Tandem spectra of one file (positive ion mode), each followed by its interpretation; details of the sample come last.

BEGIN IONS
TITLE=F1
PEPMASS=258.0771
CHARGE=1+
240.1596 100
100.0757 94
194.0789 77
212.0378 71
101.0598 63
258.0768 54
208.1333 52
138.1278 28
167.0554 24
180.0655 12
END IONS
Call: Tentative composition C9H17NNaO4S+. Confidence 0.77. Observed at 43 s.
Assigned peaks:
  100.0757 C5H10NO+
  101.0598 C5H9O2+
  138.1278 C9H16N+
  194.0789 C8H13NNaO3+
  258.0768 C9H17NNaO4S+ precursor

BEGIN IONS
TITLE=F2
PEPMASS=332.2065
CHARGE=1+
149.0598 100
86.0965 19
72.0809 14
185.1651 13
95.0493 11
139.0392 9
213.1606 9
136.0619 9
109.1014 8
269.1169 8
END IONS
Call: Tentative composition C16H30NO6+. A better scan would help confirm this. Confidence 0.79. Observed at 48 s.
Assigned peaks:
  72.0809 C4H10N+
  86.0965 C5H12N+
  95.0493 C6H7O+
  109.1014 C8H13+
  139.0392 C7H7O3+
  149.0598 C9H9O2+

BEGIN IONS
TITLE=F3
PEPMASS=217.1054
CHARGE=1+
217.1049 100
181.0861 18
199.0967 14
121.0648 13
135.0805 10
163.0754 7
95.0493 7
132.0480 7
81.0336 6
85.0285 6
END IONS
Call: By mass alone: 95.0493 C6H7O+, 85.0285 C4H5O2+, 81.0336 C5H5O+. Observed at 47 s.

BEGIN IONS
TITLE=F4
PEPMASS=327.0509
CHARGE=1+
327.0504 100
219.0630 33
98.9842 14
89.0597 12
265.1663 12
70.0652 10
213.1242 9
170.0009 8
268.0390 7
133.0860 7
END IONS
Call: By mass alone: 133.0860 C6H13O3+, 89.0597 C4H9O2+, 70.0652 C4H8N+. Commonly read as 133.0860 (polyethylene glycol unit), 89.0597 (polyethylene glycol unit), 70.0652 (proline immonium), though other structures fit. Observed at 47 s.

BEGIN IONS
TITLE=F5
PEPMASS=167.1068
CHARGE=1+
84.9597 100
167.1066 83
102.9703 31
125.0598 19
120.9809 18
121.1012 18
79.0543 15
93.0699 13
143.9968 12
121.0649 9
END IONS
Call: Ion C10H15O2+, likely [M+H]+ of C10H14O2; structure open. Much of the strong signal is not assigned to this ion. Observed at 38 s.

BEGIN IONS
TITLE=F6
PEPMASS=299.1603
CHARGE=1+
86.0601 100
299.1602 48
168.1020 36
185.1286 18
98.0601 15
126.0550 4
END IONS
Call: Tentative composition C14H23N2O5+. Confidence 0.71. Observed at 38 s.
Assigned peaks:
  86.0601 C4H8NO+
  98.0601 C5H8NO+
  126.0550 C6H8NO2+
  168.1020 C9H14NO2+
  185.1286 C9H17N2O2+
  299.1602 C14H23N2O5+ precursor

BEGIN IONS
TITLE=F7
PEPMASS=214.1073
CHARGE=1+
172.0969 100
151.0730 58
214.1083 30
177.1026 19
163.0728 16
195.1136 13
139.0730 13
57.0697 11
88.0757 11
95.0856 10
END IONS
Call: Ion C10H16NO4+, likely [M+H]+ of C10H15NO4; structure open. Confidence 0.82. Observed at 49 s.
Assigned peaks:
  57.0697 C4H9+
  88.0757 C4H10NO+
  95.0856 C7H11+
  172.0969 C8H14NO3+
  214.1083 C10H16NO4+ precursor

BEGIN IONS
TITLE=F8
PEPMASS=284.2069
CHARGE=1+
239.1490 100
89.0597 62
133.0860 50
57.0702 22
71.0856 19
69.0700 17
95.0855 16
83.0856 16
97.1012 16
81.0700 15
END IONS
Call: Ion C12H30NO6+, likely [M+NH4]+ of C12H26O6; structure open. Confidence 0.86. Observed at 48 s.
Assigned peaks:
  57.0702 C4H9+
  69.0700 C5H9+
  71.0856 C5H11+
  81.0700 C6H9+
  83.0856 C6H11+
  89.0597 C4H9O2+
  95.0855 C7H11+
  97.1012 C7H13+
  133.0860 C6H13O3+
  239.1490 C10H23O6+
Possible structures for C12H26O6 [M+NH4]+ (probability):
  3,6,9,12,15-Pentaoxaheptadecan-1-ol, CCOCCOCCOCCOCCOCCO (0.11)
  not listed (0.89)

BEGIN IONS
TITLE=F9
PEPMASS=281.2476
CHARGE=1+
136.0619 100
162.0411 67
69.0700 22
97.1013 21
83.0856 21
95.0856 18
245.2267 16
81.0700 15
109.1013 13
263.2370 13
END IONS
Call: Ion formula C18H33O2+; adduct and structure open. Observed at 48 s.

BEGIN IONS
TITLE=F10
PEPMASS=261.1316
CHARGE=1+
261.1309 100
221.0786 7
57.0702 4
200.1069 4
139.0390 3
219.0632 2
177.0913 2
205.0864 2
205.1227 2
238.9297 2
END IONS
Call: By mass alone: 57.0702 C4H9+. Observed at 47 s.

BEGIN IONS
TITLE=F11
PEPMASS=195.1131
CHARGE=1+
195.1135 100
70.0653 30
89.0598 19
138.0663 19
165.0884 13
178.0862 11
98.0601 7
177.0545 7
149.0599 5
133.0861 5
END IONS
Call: Ion C10H15N2O2+, likely [M+H]+ of C10H14N2O2; structure open. Confidence 0.79. Observed at 45 s.
Assigned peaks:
  70.0653 C4H8N+
  98.0601 C5H8NO+
  149.0599 C9H9O2+
  178.0862 C10H12NO2+
  195.1135 C10H15N2O2+ precursor
Possible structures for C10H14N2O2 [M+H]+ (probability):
  O=C1C2CCCN2C(=O)C2CCCN12 (0.35)
  C=CCC1NC(=O)C2CCCN2C1=O (0.05)
  3,7-diazatricyclo[4.2.2.22,5]dodecane-4,8-dione, O=C1NC2CCC1C1CCC2C(=O)N1 (0.04)
  3,6-bis(prop-2-enyl)piperazine-2,5-dione, C=CCC1NC(=O)C(CC=C)NC1=O (0.04)
  not listed (0.52)

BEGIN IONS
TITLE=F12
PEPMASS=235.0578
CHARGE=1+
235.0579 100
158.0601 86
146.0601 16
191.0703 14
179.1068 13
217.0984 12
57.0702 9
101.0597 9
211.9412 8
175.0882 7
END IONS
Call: Tentative composition C10H12NaO5+. This ion alone may not settle the call. Observed at 52 s.

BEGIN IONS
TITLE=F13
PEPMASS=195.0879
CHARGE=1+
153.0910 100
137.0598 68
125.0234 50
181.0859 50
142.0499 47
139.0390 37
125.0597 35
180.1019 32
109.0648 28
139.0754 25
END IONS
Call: By mass alone: 142.0499 C6H8NO3+, 139.0390 C7H7O3+, 125.0597 C7H9O2+, 125.0234 C6H5O3+. Observed at 40 s.

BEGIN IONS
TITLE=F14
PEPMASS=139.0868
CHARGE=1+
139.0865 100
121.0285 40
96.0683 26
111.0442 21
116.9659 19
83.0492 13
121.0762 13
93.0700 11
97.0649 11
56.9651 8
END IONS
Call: Ion formula C7H11N2O+; adduct and structure open. Observed at 53 s.

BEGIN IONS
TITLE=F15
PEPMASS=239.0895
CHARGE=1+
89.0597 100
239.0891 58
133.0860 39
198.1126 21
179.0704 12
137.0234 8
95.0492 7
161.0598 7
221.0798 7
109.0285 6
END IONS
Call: Tentative composition C10H16NaO5+. This ion alone may not settle the call. Confidence 0.79. Observed at 51 s.
Assigned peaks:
  89.0597 C4H9O2+
  95.0492 C6H7O+
  109.0285 C6H5O2+
  133.0860 C6H13O3+
  137.0234 C7H5O3+
  161.0598 C10H9O2+
  179.0704 C10H11O3+
  239.0891 C10H16NaO5+ precursor

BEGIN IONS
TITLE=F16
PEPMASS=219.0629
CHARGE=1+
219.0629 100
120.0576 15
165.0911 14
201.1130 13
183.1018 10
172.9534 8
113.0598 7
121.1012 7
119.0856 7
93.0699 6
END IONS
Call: By mass alone: 119.0856 C9H11+, 113.0598 C6H9O2+, 93.0699 C7H9+. Observed at 39 s.

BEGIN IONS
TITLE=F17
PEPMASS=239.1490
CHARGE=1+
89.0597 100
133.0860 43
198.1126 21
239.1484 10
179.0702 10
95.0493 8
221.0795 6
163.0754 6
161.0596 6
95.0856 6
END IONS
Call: Tentatively pentaethylene glycol, OCCOCCOCCOCCOCCO or a related isomer (C10H22O6, [M+H]+). Confidence 0.58. Observed at 52 s.
Assigned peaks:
  89.0597 C4H9O2+
  95.0493 C6H7O+
  95.0856 C7H11+
  133.0860 C6H13O3+
  239.1484 C10H23O6+ precursor
Possible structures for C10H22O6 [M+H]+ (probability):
  pentaethylene glycol, OCCOCCOCCOCCOCCO (0.43)
  not listed (0.57)

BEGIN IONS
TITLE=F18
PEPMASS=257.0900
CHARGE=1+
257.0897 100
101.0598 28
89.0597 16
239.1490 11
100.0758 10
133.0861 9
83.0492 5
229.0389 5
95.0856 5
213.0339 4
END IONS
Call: Tentative composition C12H14N2NaO3+. This ion alone may not settle the call. Confidence 0.70. Observed at 52 s.
Assigned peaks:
  83.0492 C5H7O+
  95.0856 C7H11+
  100.0758 C5H10NO+
  101.0598 C5H9O2+
  257.0897 C12H14N2NaO3+ precursor

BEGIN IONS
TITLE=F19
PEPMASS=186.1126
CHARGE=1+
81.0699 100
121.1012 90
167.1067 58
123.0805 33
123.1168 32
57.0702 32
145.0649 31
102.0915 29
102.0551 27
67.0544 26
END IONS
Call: Ion C9H16NO3+, likely [M+H]+ of C9H15NO3; structure open. A better scan would help confirm this. Confidence 0.77. Observed at 44 s.
Assigned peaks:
  57.0702 C4H9+
  67.0544 C5H7+
  81.0699 C6H9+
  102.0551 C4H8NO2+
  102.0915 C5H12NO+
  123.0805 C8H11O+
Possible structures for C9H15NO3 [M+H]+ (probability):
  CC(=O)CC(=O)NC(=O)CC(C)C (in silico) (0.06)
  2-methyl-N-(3-oxobutanoyl)butanamide, CCC(C)C(=O)NC(=O)CC(C)=O (0.05)
  N-(3-oxobutanoyl)pentanamide, CCCCC(=O)NC(=O)CC(C)=O (0.04)
  not listed (0.85)

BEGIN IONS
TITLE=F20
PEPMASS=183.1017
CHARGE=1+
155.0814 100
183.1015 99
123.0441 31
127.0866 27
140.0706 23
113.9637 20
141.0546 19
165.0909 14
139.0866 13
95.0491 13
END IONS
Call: Ion C10H15O3+, likely [M+H]+ of C10H14O3; structure open. Much of the strong signal is not assigned to this ion. Observed at 39 s.

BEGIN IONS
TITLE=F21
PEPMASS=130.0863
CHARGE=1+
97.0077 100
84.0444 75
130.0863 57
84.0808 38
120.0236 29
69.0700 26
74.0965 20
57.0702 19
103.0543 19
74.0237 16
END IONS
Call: Ion formula C6H12NO2+; adduct and structure open. Confidence 0.98. Observed at 48 s.
Assigned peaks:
  57.0702 C4H9+
  69.0700 C5H9+
  74.0237 C2H4NO2+
  74.0965 C4H12N+
  84.0444 C4H6NO+
  84.0808 C5H10N+
  130.0863 C6H12NO2+ precursor

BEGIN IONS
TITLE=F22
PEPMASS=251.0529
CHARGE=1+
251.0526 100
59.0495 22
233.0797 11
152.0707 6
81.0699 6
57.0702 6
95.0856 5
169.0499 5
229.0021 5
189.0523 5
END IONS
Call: Ion C10H12NaO6+, likely [M+Na]+ of C10H12O6; structure open. Confidence 0.83. Observed at 53 s.
Assigned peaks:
  57.0702 C4H9+
  59.0495 C3H7O+
  81.0699 C6H9+
  95.0856 C7H11+
  169.0499 C8H9O4+
  189.0523 C9H10NaO3+
  251.0526 C10H12NaO6+ precursor

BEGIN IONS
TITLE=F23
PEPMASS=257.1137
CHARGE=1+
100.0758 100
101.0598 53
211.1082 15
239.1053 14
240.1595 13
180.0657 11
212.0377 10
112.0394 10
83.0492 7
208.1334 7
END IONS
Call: Tentative composition C11H17N2O5+. Confidence 0.63. Observed at 46 s.
Assigned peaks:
  83.0492 C5H7O+
  100.0758 C5H10NO+
  101.0598 C5H9O2+
  112.0394 C5H6NO2+
  180.0657 C9H10NO3+
  211.1082 C10H15N2O3+

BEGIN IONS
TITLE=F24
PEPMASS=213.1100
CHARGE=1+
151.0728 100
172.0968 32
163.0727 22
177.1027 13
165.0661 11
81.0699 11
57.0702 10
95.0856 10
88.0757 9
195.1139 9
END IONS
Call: By mass alone: 172.0968 C8H14NO3+, 88.0757 C4H10NO+, 57.0702 C4H9+. Observed at 38 s.

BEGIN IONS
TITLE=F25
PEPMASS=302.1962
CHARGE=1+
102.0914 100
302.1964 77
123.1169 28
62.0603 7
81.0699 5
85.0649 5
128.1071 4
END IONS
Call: Tentatively CC1(C)CC(OC(=O)CCC(=O)O)CC(C)(C)N1CCO (C15H27NO5, [M+H]+). Confidence 0.64. Observed at 42 s.
Assigned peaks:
  62.0603 C2H8NO+
  81.0699 C6H9+
  85.0649 C5H9O+
  102.0914 C5H12NO+
  123.1169 C9H15+
  128.1071 C7H14NO+
  302.1964 C15H28NO5+ precursor
Possible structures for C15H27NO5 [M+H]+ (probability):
  CC1(C)CC(OC(=O)CCC(=O)O)CC(C)(C)N1CCO (0.64)
  CC1(C)CC(O)CC(C)(C)N1CCOC(=O)CCC(=O)O (0.05)
  CCON1C(C)(C)CC(OC(=O)CCC(=O)O)CC1(C)C (0.04)
  CC(O)N1C(C)(C)CC(OC(=O)CCC(=O)O)CC1(C)C (0.03)
  not listed (0.24)

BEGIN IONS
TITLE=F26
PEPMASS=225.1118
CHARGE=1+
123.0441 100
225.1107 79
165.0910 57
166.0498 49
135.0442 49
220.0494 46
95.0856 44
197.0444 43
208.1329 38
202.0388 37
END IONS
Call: Precursor loses C2H4O2 to 165.0910. By mass alone: 123.0441 C7H7O2+, 95.0856 C7H11+. Observed at 48 s.

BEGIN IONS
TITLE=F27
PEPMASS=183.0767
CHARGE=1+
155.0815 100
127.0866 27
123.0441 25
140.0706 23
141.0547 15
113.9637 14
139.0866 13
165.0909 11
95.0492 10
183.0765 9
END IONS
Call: Tentative composition C8H11N2O3+. Confidence 0.81. Observed at 41 s.
Assigned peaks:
  95.0492 C6H7O+
  123.0441 C7H7O2+
  127.0866 C6H11N2O+
  139.0866 C7H11N2O+
  140.0706 C7H10NO2+
  141.0547 C7H9O3+
  155.0815 C7H11N2O2+
  183.0765 C8H11N2O3+ precursor

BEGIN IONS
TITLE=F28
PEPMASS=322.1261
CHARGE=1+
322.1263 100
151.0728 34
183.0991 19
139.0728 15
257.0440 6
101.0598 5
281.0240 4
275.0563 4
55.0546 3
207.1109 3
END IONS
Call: Tentative composition C14H21NNaO6+. This ion alone may not settle the call. Confidence 0.75. Observed at 42 s.
Assigned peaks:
  55.0546 C4H7+
  101.0598 C5H9O2+
  139.0728 C6H12NaO2+
  151.0728 C7H12NaO2+
  183.0991 C8H16NaO3+
  322.1263 C14H21NNaO6+ precursor

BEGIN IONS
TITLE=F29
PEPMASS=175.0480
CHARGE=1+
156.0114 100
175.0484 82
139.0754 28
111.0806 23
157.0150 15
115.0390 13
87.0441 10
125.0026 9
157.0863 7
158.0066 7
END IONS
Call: Ion formula C7H8N2NaO2+; adduct and structure open. This ion alone may not settle the call. Observed at 44 s.

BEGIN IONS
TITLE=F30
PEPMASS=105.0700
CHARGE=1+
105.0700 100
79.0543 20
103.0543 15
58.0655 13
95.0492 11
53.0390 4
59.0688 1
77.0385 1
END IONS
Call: Ion formula C8H9+; adduct and structure open. Observed at 40 s.

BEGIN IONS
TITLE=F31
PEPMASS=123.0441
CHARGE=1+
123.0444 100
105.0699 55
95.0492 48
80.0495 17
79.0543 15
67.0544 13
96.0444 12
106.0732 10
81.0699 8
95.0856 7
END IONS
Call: Tentative composition C7H7O2+. Observed at 42 s.

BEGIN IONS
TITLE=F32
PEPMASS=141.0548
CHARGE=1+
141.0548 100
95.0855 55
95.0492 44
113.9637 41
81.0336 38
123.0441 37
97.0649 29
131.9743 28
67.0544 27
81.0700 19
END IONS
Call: Tentative composition C7H9O3+. Confidence 0.90. Observed at 42 s.
Assigned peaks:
  67.0544 C5H7+
  81.0336 C5H5O+
  95.0492 C6H7O+
  97.0649 C6H9O+
  123.0441 C7H7O2+
  141.0548 C7H9O3+ precursor

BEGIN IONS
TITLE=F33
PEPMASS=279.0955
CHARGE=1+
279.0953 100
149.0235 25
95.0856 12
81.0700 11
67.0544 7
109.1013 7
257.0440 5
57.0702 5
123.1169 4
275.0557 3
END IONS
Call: By mass alone: 95.0856 C7H11+, 81.0700 C6H9+, 67.0544 C5H7+, 57.0702 C4H9+. Observed at 44 s.

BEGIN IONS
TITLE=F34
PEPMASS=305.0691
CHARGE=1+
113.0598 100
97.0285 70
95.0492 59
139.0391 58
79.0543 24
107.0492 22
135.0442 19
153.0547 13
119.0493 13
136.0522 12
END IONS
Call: Tentative composition C12H17O7S+. This ion alone may not settle the call. Confidence 0.62. Observed at 45 s.
Assigned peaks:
  79.0543 C6H7+
  95.0492 C6H7O+
  97.0285 C5H5O2+
  107.0492 C7H7O+
  113.0598 C6H9O2+
  119.0493 C8H7O+
  135.0442 C8H7O2+
  136.0522 C8H8O2+•
  139.0391 C7H7O3+
  153.0547 C8H9O3+

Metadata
Instrument: Q Exactive
Method: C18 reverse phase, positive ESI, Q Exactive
Run type: pooled QC
Title: Chemical and Genetic Fungal Diversity
